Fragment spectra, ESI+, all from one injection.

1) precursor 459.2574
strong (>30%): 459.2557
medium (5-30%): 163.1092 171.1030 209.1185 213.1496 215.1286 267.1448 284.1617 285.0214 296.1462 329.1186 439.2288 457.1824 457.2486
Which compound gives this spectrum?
No annotation. Eluted at 4.1 min.

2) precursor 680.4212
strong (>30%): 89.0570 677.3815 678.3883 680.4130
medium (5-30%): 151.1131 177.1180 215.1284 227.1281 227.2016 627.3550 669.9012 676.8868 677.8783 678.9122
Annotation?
Tentative composition C39H60NaO8+. The selected precursor is its M+1 isotope peak. Eluted at 5.6 min.

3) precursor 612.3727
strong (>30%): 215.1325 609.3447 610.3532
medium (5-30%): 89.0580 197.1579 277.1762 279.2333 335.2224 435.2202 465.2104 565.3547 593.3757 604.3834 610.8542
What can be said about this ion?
Unassigned. Eluted at 5.1 min.

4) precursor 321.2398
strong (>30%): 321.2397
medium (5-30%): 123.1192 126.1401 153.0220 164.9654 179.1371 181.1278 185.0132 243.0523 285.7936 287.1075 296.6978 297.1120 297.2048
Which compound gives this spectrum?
Tentative composition C18H34NaO3+. Another ion of the same compound would help confirm this. Eluted at 5.9 min.

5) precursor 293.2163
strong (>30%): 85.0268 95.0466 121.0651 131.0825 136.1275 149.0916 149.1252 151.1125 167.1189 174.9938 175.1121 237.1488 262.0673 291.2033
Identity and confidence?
By mass alone: 149.0916 C5H13N2O3+. Eluted at 5.5 min.

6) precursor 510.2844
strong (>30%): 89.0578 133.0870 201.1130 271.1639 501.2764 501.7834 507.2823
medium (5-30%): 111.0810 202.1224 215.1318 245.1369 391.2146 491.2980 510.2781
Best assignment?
No annotation. Eluted at 3.7 min.

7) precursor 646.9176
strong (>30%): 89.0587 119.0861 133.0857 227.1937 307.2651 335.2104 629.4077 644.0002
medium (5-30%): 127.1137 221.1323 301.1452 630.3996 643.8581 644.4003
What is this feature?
By mass alone: 133.0857 C6H13O3+, 89.0587 C4H9O2+. Possible markers: 133.0857 (polyethylene glycol unit), 89.0587 (polyethylene glycol unit). Eluted at 5.7 min.

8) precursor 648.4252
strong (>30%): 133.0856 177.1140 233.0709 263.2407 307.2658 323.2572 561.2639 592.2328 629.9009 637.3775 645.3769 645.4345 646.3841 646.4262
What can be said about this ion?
By mass alone: 133.0856 C6H13O3+. Possible markers: 133.0856 (polyethylene glycol unit). Eluted at 5.9 min.
